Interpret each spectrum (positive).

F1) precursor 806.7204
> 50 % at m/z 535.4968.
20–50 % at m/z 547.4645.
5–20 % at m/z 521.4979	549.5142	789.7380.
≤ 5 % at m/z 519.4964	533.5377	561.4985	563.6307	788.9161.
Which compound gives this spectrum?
Tentative composition C50H96NO6+. It comes off at 27.0 min.

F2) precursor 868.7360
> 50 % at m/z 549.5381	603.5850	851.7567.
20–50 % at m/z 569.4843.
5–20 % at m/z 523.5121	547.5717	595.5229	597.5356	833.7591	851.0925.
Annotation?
Tentative composition C55H98NO6+. It comes off at 27.0 min.

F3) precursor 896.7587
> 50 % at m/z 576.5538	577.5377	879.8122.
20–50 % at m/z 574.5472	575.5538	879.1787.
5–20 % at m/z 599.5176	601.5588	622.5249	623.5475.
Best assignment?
Tentative composition C57H100NO6+. What was isolated is the M+2 isotope of that ion. It comes off at 27.0 min.

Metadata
Source given for the study: soil microbial community
Mass spectrometer: LTQ Orbitrap Velos Pro
Study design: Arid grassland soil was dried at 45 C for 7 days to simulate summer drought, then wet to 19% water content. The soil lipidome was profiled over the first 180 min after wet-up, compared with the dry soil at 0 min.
Material: arid grassland soil
Treatment: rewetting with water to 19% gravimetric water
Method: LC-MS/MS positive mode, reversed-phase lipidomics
Time: 20 min after wet-up
Data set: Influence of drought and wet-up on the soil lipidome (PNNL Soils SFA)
